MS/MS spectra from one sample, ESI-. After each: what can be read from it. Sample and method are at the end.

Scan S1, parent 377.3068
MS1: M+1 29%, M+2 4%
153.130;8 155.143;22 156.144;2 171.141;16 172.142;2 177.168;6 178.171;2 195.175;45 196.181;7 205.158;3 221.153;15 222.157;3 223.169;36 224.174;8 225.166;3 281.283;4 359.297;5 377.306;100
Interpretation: Best ion formula, uncertain: C24H41O3-. A better scan would help confirm this. Retention 5.6 min. Collision energy 20.
Fragment ions: 155.143: C10H19O-; 195.175: C13H23O-; 221.153: C14H21O2-; 223.169: C14H23O2-; 281.283: C19H37O- (loss of C5H4O2); 359.297: C24H39O2- (loss of H2O); 377.306: precursor

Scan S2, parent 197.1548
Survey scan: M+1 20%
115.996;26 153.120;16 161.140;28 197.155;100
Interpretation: Composition C12H21O2-; not identified further. Retention 5.5 min. Collision energy 20.

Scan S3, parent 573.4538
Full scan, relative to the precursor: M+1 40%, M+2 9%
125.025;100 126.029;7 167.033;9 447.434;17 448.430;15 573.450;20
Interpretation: Tentatively 2-heptacosyl-2,5,7-trihydroxy-3H-chromen-4-one, CCCCCCCCCCCCCCCCCCCCCCCCCCCC1(O)CC(=O)c2c(O)cc(O)cc2O1 or a related isomer (C36H62O5, [M-H]-). Retention 5.5 min. Collision energy 20.
Possible structures for C36H62O5 [M-H]- (probability): 2-heptacosyl-2,5,7-trihydroxy-3H-chromen-4-one, CCCCCCCCCCCCCCCCCCCCCCCCCCCC1(O)CC(=O)c2c(O)cc(O)cc2O1 (0.70); other (0.30)
Fragment ions: 125.025: C6H5O3-; 573.450: precursor

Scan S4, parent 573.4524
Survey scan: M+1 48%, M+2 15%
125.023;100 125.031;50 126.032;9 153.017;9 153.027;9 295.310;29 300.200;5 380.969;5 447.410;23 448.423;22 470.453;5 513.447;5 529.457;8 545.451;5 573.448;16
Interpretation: Best ion formula, uncertain: C36H61O5-. Some main peaks are unassigned, so the spectrum may be mixed. Retention 5.5 min. Collision energy 20.

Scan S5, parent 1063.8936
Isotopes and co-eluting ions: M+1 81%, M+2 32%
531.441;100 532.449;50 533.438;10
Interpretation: Best ion formula, uncertain: C68H119O8-. This ion alone may not settle the call. Some main peaks are unassigned, so the spectrum may be mixed. Retention 5.6 min. Collision energy 20.

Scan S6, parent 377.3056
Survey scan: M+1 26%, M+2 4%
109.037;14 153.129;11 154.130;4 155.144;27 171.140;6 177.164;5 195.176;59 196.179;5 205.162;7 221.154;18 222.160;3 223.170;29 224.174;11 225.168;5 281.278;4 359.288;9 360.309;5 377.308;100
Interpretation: Best ion formula, uncertain: C24H41O3-. A better scan would help confirm this. Retention 5.5 min. Collision energy 20.
Fragment ions: 153.129: C10H17O-; 155.144: C10H19O-; 177.164: C13H21-; 195.176: C13H23O-; 221.154: C14H21O2-; 223.170: C14H23O2-; 377.308: precursor

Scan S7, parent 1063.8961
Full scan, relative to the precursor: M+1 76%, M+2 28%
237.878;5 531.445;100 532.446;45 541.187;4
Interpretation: Best ion formula, uncertain: C68H119O8-. This ion alone may not settle the call. Some main peaks are unassigned, so the spectrum may be mixed. Retention 5.6 min. Collision energy 20.

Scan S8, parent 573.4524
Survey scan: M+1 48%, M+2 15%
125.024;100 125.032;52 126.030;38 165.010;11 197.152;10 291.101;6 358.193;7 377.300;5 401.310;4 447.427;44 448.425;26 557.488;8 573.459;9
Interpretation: Best ion formula, uncertain: C36H61O5-. Some main peaks are unassigned, so the spectrum may be mixed. Retention 5.5 min. Collision energy 20.

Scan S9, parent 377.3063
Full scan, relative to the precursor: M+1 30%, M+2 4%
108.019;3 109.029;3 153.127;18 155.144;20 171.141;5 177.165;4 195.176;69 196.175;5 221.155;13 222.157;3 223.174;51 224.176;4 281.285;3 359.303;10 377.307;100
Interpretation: Best ion formula, uncertain: C24H41O3-. A better scan would help confirm this. Retention 5.5 min. Collision energy 20.
Fragment ions: 109.029: C6H5O2-; 155.144: C10H19O-; 177.165: C13H21-; 195.176: C13H23O-; 221.155: C14H21O2-; 281.285: C19H37O- (loss of C5H4O2); 377.307: precursor

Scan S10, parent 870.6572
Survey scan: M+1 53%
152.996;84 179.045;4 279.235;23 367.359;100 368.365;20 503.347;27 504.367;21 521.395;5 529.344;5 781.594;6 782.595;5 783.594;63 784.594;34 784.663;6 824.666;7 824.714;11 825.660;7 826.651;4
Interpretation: Best ion formula, uncertain: C49H93NO9P-. Retention 5.5 min. Collision energy 20.
Fragment ions: 152.996: C3H6O5P-; 367.359: C24H47O2-; 504.367: C30H50NO5-; 521.395: C28H58O6P-; 781.594: C49H82O5P- (loss of H11NO4); 783.594: C45H84O8P- (loss of C4H9NO); 784.594: C45H85O8P-•

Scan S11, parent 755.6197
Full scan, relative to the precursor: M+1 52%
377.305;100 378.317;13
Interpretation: Best ion formula, uncertain: C48H83O6-. Retention 5.4 min. Collision energy 20.
Fragment ions: 377.305: C24H41O3-

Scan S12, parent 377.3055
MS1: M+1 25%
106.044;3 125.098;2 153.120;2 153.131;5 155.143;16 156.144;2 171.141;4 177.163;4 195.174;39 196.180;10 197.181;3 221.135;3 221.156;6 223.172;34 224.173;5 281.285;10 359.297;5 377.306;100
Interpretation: Best ion formula, uncertain: C24H41O3-. A better scan would help confirm this. Retention 5.5 min. Collision energy 20.
Fragment ions: 155.143: C10H19O-; 195.174: C13H23O-; 281.285: C19H37O- (loss of C5H4O2); 359.297: C24H39O2- (loss of H2O); 377.306: precursor

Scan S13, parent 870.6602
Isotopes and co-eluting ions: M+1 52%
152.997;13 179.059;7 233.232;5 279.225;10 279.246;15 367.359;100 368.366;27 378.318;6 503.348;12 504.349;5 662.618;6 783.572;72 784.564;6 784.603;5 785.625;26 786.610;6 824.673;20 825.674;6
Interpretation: Best ion formula, uncertain: C49H93NO9P-. Retention 5.4 min. Collision energy 20.
Fragment ions: 367.359: C24H47O2-; 378.318: C27H40N-; 503.348: C27H52O6P-; 662.618: C39H85NO4P-; 783.572: C44H82NO8P-•

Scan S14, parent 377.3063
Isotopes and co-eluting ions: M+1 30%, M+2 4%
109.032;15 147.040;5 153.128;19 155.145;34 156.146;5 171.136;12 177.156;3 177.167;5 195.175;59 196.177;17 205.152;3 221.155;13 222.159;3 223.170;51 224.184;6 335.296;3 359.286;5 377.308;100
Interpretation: Best ion formula, uncertain: C24H41O3-. A better scan would help confirm this. Retention 5.5 min. Collision energy 20.
Fragment ions: 153.128: C10H17O-; 195.175: C13H23O-; 221.155: C14H21O2-; 223.170: C14H23O2-; 335.296: C22H39O2- (loss of C2H2O); 377.308: precursor

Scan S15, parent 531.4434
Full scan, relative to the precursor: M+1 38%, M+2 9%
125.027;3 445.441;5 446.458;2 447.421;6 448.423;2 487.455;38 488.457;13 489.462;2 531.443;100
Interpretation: Mass differences fit CO2 to 487.455, C3H2O3 to 445.441. Retention 5.6 min. Collision energy 20.

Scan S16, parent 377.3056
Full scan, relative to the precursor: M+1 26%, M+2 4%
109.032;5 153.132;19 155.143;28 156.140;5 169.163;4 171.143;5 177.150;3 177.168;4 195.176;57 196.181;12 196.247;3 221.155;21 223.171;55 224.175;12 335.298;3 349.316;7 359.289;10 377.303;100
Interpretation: Best ion formula, uncertain: C24H41O3-. A better scan would help confirm this. Retention 5.4 min. Collision energy 20.
Fragment ions: 155.143: C10H19O-; 177.150: C9H21O3-; 195.176: C13H23O-; 221.155: C14H21O2-; 223.171: C14H23O2-; 377.303: precursor

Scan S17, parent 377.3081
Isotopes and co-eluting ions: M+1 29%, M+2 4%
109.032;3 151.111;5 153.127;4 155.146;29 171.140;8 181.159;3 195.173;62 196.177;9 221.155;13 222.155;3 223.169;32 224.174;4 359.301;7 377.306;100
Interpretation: Best ion formula, uncertain: C24H41O3-. A better scan would help confirm this. Retention 5.5 min. Collision energy 20.

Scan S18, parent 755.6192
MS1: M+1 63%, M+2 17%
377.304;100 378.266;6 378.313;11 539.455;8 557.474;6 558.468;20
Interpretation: Best ion formula, uncertain: C48H83O6-. Retention 5.5 min. Collision energy 20.
Fragment ions: 377.304: C24H41O3-; 378.313: C24H42O3-•; 557.474: C33H65O6-; 558.468: C36H62O4-•

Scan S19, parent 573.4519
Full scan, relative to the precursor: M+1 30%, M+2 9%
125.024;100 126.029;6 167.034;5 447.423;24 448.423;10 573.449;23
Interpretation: Best ion formula, uncertain: C36H61O5-. Retention 5.5 min. Collision energy 20.
Fragment ions: 125.024: C6H5O3-; 167.034: C8H7O4-; 447.423: C30H55O2-; 573.449: precursor

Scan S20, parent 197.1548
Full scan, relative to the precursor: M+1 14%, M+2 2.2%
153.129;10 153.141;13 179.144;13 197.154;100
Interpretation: Composition C12H21O2-; not identified further. Retention 5.5 min. Collision energy 20.
Fragment ions: 153.129: C10H17O- (loss of C2H4O); 179.144: C12H19O- (loss of H2O); 197.154: precursor

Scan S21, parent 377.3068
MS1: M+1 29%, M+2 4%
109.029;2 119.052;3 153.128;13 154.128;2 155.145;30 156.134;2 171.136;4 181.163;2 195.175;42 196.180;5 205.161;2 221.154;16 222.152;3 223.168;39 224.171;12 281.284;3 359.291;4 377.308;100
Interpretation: Best ion formula, uncertain: C24H41O3-. A better scan would help confirm this. Retention 5.6 min. Collision energy 20.

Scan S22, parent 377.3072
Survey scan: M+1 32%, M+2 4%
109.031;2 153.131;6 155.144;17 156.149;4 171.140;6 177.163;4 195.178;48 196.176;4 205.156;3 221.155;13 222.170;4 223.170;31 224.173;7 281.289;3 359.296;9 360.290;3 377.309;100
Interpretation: Mass differences fit H2O to 359.296. By mass alone: 171.140 C10H19O2-, 155.144 C10H19O-. Retention 5.6 min. Collision energy 20.

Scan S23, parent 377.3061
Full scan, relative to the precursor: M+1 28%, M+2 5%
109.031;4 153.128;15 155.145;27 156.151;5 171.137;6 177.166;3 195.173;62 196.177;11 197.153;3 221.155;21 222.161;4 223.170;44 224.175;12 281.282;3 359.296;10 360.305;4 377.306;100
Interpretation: Best ion formula, uncertain: C24H41O3-. Retention 5.4 min. Collision energy 20.
Fragment ions: 153.128: C10H17O-; 155.145: C10H19O-; 197.153: C12H21O2-; 221.155: C14H21O2-; 223.170: C14H23O2-; 359.296: C24H39O2- (loss of H2O); 377.306: precursor

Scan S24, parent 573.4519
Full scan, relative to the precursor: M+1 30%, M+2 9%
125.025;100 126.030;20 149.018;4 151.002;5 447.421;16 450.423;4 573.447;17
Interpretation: Tentatively 2-heptacosyl-2,5,7-trihydroxy-3H-chromen-4-one, CCCCCCCCCCCCCCCCCCCCCCCCCCCC1(O)CC(=O)c2c(O)cc(O)cc2O1 or a related isomer (C36H62O5, [M-H]-). Retention 5.4 min. Collision energy 20.
Possible structures for C36H62O5 [M-H]- (probability): 2-heptacosyl-2,5,7-trihydroxy-3H-chromen-4-one, CCCCCCCCCCCCCCCCCCCCCCCCCCCC1(O)CC(=O)c2c(O)cc(O)cc2O1 (0.66); other (0.34)
Fragment ions: 125.025: C6H5O3-; 447.421: C30H55O2-; 573.447: precursor

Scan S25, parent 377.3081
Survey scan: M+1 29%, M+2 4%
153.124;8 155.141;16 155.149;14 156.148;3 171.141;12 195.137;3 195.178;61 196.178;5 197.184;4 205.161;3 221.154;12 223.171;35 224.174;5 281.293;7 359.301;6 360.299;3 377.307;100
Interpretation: Composition C24H41O3-; not identified further. A better scan would help confirm this. Retention 5.6 min. Collision energy 20.

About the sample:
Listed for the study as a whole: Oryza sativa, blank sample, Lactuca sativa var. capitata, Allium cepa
MS platform: Waters Xevo G2 Q-Tof
Sample: organism: Houttuynia cordata; tissue: shoot system
Title: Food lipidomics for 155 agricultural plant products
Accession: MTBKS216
